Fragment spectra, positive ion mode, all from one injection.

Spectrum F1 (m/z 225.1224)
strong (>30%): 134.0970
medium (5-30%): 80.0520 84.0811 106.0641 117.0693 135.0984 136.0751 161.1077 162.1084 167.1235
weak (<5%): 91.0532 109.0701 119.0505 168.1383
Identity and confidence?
Precursor loses CH2O2 + H2O to 161.1077. By mass alone: 161.1077 C10H13N2+, 134.0970 C9H12N+, 84.0811 C5H10N+. Formula candidates: C11H17N2O3+ (score 0.09, explains 43%). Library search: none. Retention 1.5 min.

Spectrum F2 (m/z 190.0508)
strong (>30%): 116.0501 [C8H6N+ (loss of C2H2O3)] 144.0448 [C9H6NO+ (loss of CH2O2)] 162.0549 [C9H8NO2+ (loss of CO)]
medium (5-30%): 89.0385 [C7H5+] 91.0534 115.0548 [C9H7+ (loss of CHNO3)] 117.0568 121.0320 140.0492 142.0664 144.0784 145.0465 146.0619 170.0597
What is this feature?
[M+H]+ of C10H7NO3, probably Kynurenic acid, O=C(O)c1cc(=O)c2ccccc2[nH]1. Estimated probability 0.82. Retention 1.6 min.
Candidates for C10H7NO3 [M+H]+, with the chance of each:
Kynurenic acid, O=C(O)c1cc(=O)c2ccccc2[nH]1 (0.82)
none of these (0.18)

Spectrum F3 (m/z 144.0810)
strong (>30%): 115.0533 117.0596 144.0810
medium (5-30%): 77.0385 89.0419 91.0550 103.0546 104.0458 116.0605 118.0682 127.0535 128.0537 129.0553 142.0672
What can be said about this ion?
By mass alone: 103.0546 C8H7+, 91.0550 C7H7+, 77.0385 C6H5+. Commonly read as 91.0550 (benzyl or tropylium), though other structures fit. No confident formula. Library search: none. Retention 1.9 min.

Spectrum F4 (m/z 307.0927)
strong (>30%): 130.0658 [C9H8N+] 157.0766 [C10H9N2+] 158.0603 [C10H8NO+] 175.0878 [C10H11N2O+] 203.0823 [C11H11N2O2+]
medium (5-30%): 120.0812 [C8H10N+] 132.0457 [C8H6NO+] 146.0606 [C9H8NO+] 159.0654 159.0919 [C10H11N2+] 166.0865 [C9H12NO2+] 185.0714 [C11H9N2O+] 204.0861 271.0688
What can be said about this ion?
Ion C14H15N2O6+, likely [M+H]+ of C14H14N2O6; structure open. A better scan would help confirm this. Estimated probability 0.70. Retention 2.2 min.

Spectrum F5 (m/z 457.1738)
strong (>30%): 269.1297 [C16H17N2O2+] 315.1349 [C17H19N2O4+] 395.1234 [C21H19N2O6+ (loss of CH6N2O)] 412.1498 [C21H22N3O6+ (loss of CH3NO)]
medium (5-30%): 120.0795 135.0691 [C8H9NO+•] 208.0612 [C10H10NO4+] 270.1326 294.2067 325.1165 [C13H17N4O6+] 349.1170 [C15H17N4O6+] 366.1427 [C17H22N2O7+•] 367.1259 [C15H19N4O7+ (loss of C7H6)] 413.1524
Best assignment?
Ion C22H25N4O7+, likely [M+H]+ of C22H24N4O7; structure open. Estimated probability 0.88. Retention 2.2 min.
Candidates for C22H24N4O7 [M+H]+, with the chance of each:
NC(=O)CC1NC(=O)C(N)Cc2ccc(O)c(c2)Oc2ccc(cc2)CC(C(=O)O)NC1=O (0.46)
NC(=O)CC1NC(=O)C(N)Cc2ccc(O)c(c2)Oc2cccc(c2)CC(C(=O)O)NC1=O (0.10)
none of these (0.44)

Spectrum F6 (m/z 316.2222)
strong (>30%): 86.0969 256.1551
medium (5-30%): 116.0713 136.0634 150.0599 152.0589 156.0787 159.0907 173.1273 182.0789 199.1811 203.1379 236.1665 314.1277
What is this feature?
By mass alone: 116.0713 C5H10NO2+, 86.0969 C5H12N+. Commonly read as 86.0969 (leucine or isoleucine immonium), though other structures fit. No confident formula. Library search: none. Retention 2.4 min.

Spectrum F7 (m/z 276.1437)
strong (>30%): 154.1230 [C9H16NO+] 172.1326
medium (5-30%): 91.0547 [C7H7+] 109.1016 [C8H13+] 126.1271 144.0796 155.1264 156.1048 157.0778 159.0123 169.0791 185.0717 188.0725 [C11H10NO2+ (loss of CH12O4)] 215.0806
Annotation?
Best ion formula, uncertain: C12H22NO6+. Estimated probability 0.80. Retention 2.4 min.

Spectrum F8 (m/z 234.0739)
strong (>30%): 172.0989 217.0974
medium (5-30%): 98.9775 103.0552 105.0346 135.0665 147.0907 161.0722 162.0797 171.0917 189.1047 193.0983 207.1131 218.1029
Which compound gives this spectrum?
By mass alone: 103.0552 C8H7+. No confident formula. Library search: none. Retention 2.6 min.

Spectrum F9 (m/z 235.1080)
strong (>30%): 217.0974 [C12H13N2O2+ (loss of H2O)] 235.1082 [precursor]
medium (5-30%): 146.0589 147.0920 [C9H11N2+ (loss of C3H4O3)] 154.1231 155.1255 161.0716 [C9H9N2O+ (loss of C3H6O2)] 162.0804 [C9H10N2O+•] 163.0860 171.0914 [C11H11N2+ (loss of CH2O2 + H2O)] 172.0987 173.1038 173.1377 189.1043 [C11H13N2O+ (loss of CH2O2)]
What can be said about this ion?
Ion C12H15N2O3+, likely [M+H]+ of C12H14N2O3; structure open. Estimated probability 0.88. Retention 2.6 min.

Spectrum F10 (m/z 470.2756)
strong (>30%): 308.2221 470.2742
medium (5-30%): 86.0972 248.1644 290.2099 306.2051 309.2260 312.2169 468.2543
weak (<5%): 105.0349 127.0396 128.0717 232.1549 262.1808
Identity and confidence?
Precursor loses C6H10O5 to 308.2221. By mass alone: 86.0972 C5H12N+. No confident formula. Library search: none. Retention 2.7 min.

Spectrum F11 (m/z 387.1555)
strong (>30%): 236.1079 [C16H14NO+] 238.1231 [C16H16NO+] 253.1337 [C16H17N2O+] 282.1126 [C17H16NO3+] 299.1399 [C17H19N2O3+ (loss of C3H4O3)]
medium (5-30%): 207.0663 [C11H11O4+] 221.0952 240.1011 [C12H16O5+•] 254.1333 265.0862 [C17H13O3+] 283.1165 300.1401 328.1177 [C18H18NO5+ (loss of C2H5NO)] 341.1499 [C19H21N2O4+ (loss of CH2O2)]
What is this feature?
Ion C20H23N2O6+, likely [M+H]+ of C20H22N2O6; structure open. Estimated probability 0.87. Retention 2.7 min.

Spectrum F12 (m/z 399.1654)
strong (>30%): 131.0496 [C9H7O+] 352.1870
medium (5-30%): 85.0285 [C4H5O2+] 103.0547 [C8H7+] 132.0480 148.0520 [C9H8O2+•] 163.0759 [C10H11O2+] 316.1666 334.1744 353.1906
weak (<5%): 97.0281 127.0395 [C6H7O3+] 161.0596 [C10H9O2+] 335.1785
What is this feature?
Ion C19H27O9+, likely [M+H]+ of C19H26O9; structure open. Estimated probability 0.88. Retention 2.7 min.

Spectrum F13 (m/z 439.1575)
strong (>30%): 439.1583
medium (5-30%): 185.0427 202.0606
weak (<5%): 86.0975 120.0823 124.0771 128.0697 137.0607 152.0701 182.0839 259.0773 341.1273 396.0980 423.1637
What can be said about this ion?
Formula candidates: C21H28KN4O2S+ (score 0.73, explains 85%). Top candidate: [M+K]+ of C21H28N4O2S. If C21H28KN4O2S+: assigned ions: 202.0606 C10H8N3O2+, 185.0427 C12H9S+, 137.0607 C8H9O2+, 124.0771 C7H10NO+, 120.0823 C8H10N+, 86.0975 C5H12N+. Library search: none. Retention 2.7 min.

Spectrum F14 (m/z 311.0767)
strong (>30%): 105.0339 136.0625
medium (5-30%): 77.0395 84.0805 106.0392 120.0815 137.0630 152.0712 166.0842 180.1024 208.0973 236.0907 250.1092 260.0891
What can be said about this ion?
By mass alone: 120.0815 C8H10N+, 84.0805 C5H10N+, 77.0395 C6H5+. Commonly read as 120.0815 (phenylalanine immonium), though other structures fit. No confident formula. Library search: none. Retention 2.7 min.

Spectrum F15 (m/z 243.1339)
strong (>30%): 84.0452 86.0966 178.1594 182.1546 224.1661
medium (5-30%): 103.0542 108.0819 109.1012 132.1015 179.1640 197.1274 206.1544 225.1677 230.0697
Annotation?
Best ion formula, uncertain: C11H19N2O4+. Retention 2.7 min.

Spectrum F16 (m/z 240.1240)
strong (>30%): 126.0555 [C6H8NO2+] 194.1180 [C11H16NO2+ (loss of CH2O2)]
medium (5-30%): 91.0558 103.0569 120.0813 [C8H10N+] 125.0512 138.0546 [C7H8NO2+] 152.0719 [C8H10NO2+ (loss of C4H8O2)] 169.0765 178.1604 182.1548 195.1223 224.1635 240.1231 [precursor]
Best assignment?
Ion C12H18NO4+, likely [M+H]+ of C12H17NO4; structure open. Likely class: Carboxylic acids and derivatives. Estimated probability 0.79. Retention 2.8 min.

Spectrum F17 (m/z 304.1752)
strong (>30%): 158.0610 [C10H8NO+] 173.0704 198.1484 [C11H20NO2+] 244.1545 [C12H22NO4+ (loss of C2H4O2)] 304.1797 [precursor]
medium (5-30%): 109.1014 [C8H13+] 110.0611 [C6H8NO+] 130.0667 [C9H8N+] 137.0604 [C8H9O2+] 180.1383 [C11H18NO+] 184.1333 [C10H18NO2+] 226.1439 [C12H20NO3+ (loss of C2H6O3)] 240.1586 245.1584
Which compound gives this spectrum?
Best ion formula, uncertain: C14H26NO6+. Estimated probability 0.53. Retention 2.8 min.

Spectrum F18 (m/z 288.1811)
strong (>30%): 130.0655 [C9H8N+] 142.0866 [C7H12NO2+] 144.0661 [C6H10NO3+] 170.0972 [C12H12N+] 172.0609 [C7H10NO4+] 199.1240
medium (5-30%): 98.0606 [C5H8NO+] 126.0556 [C6H8NO2+] 128.0706 [C6H10NO2+] 157.0777 215.0707 224.1638 227.1181 269.1281
What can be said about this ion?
Best ion formula, uncertain: C14H26NO5+. A better scan would help confirm this. Estimated probability 0.70. Retention 2.8 min.

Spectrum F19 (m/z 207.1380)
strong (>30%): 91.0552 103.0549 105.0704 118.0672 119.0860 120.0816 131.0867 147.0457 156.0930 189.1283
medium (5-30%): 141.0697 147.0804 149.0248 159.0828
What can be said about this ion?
Precursor loses H2O to 189.1283. By mass alone: 131.0867 C10H11+, 119.0860 C9H11+, 105.0704 C8H9+, 103.0549 C8H7+, 91.0552 C7H7+. Commonly read as 91.0552 (benzyl or tropylium), though other structures fit. No confident formula. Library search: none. Retention 2.9 min.

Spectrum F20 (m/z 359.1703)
strong (>30%): 120.0826 133.1019 [C10H13+] 135.1166 [C10H15+] 179.1066 [C11H15O2+] 197.1180 [C11H17O3+]
medium (5-30%): 85.0288 [C4H5O2+] 107.0863 [C8H11+] 116.0699 130.0672 130.0865 [C6H12NO2+] 137.0961 [C9H13O+] 161.0948 [C9H14NaO+] 254.1768 [C14H24NO3+] 357.1971
What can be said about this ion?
[M+Na]+ of C16H24N4O4; a weak lead is Sinapoylagmatine, COc1cc(C=CC(=O)NCCCCN=C(N)N)cc(OC)c1O or something close to it. Another ion of the same compound would help confirm this. Estimated probability 0.55. Retention 2.9 min.

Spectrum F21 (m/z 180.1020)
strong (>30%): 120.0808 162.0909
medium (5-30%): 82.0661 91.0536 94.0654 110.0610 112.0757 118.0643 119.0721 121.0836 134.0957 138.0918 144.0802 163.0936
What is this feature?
Ion C10H14NO2+, likely [M+H]+ of C10H13NO2; structure open. Retention 2.9 min.

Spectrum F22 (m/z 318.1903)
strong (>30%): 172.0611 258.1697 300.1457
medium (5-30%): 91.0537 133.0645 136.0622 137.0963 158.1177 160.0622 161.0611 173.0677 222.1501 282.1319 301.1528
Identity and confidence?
Precursor loses C2H4O2 to 258.1697. No confident formula. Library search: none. Retention 3.0 min.

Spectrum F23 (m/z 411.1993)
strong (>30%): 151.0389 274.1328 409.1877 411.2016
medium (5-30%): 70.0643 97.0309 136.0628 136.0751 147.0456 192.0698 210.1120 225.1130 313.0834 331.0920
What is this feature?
No confident formula. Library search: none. Retention 3.0 min.

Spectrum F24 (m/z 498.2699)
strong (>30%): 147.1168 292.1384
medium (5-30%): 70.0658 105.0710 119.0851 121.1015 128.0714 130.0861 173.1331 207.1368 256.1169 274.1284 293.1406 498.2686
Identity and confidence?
By mass alone: 173.1331 C13H17+, 147.1168 C11H15+, 121.1015 C9H13+, 105.0710 C8H9+, 70.0658 C4H8N+. No confident formula. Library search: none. Retention 3.0 min.

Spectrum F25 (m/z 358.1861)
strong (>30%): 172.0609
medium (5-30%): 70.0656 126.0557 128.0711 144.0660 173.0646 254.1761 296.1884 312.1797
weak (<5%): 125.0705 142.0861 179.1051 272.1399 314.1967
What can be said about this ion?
By mass alone: 144.0660 C6H10NO3+, 70.0656 C4H8N+. No confident formula. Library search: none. Retention 3.0 min.

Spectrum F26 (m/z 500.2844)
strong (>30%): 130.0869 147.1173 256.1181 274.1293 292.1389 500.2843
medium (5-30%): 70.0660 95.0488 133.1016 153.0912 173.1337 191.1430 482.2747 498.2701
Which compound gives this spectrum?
Precursor loses H2O to 482.2747. Formula candidates: C25H42NO9+ (score 0.78, explains 96%); C23H43NNaO9+ (score 0.13, explains 96%). If C25H42NO9+: fragments: 482.2747 C25H40NO8+, 292.1389 C12H22NO7+, 274.1293 C12H20NO6+, 256.1181 C12H18NO5+, 191.1430 C13H19O+, 173.1337 C13H17+, 153.0912 C9H13O2+, 147.1173 C11H15+, 133.1016 C10H13+, 130.0869 C6H12NO2+, 95.0488 C6H7O+, 70.0660 C4H8N+. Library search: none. Retention 3.0 min.

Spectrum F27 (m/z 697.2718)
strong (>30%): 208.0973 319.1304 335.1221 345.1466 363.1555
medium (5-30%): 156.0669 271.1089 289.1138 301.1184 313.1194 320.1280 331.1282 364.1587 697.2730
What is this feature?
By mass alone: 156.0669 C7H10NO3+. No confident formula. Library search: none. Retention 3.0 min.

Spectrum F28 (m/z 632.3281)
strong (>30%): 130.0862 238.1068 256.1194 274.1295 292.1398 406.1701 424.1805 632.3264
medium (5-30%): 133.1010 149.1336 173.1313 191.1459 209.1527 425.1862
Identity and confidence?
By mass alone: 149.1336 C11H17+. No confident formula. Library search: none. Retention 3.0 min.

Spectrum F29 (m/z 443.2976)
strong (>30%): 86.0972 [C5H12N+] 107.0857 [C8H11+] 130.0873 [C6H12NO2+] 177.0546 [C10H9O3+] 256.1177 274.1286 [C10H18N4O5+•] 292.1395 443.2987 [precursor]
medium (5-30%): 70.0667 120.0816 [C8H10N+] 127.0397 [C6H7O3+] 156.1125 175.1185 [C6H15N4O2+] 271.1781 [C12H23N4O3+]
Best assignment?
Ion C20H39N6O5+, likely [M+H]+ of C20H38N6O5; structure open. Likely class: Polypeptides. A better scan would help confirm this. Estimated probability 0.93. Retention 3.2 min.
Candidates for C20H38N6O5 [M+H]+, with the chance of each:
Leupeptin acid, CC(=O)NC(CC(C)C)C(=O)NC(CC(C)C)C(=O)NC(CCCN=C(N)N)C(=O)O (0.17)
CCC(C)C(NC(C)=O)C(=O)NC(CC(C)C)C(=O)NC(CCCN=C(N)N)C(=O)O (in silico) (0.06)
none of these (0.77)

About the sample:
Organism listed for the study: Rhinoceros
Mass spectrometer: maXis
Study design: Serum metabolomes of three rhinoceros species (black, greater one-horned, southern white) were profiled by untargeted LC-MS/MS. Serum was analysed undigested and after in vitro digestion, with blanks, pools and standards as controls.
Preparation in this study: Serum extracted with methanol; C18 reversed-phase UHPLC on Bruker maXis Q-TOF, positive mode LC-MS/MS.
Project: SD Zoo - Rhino serum - 2020
Keywords: Rhino, serum metabolome
Accession: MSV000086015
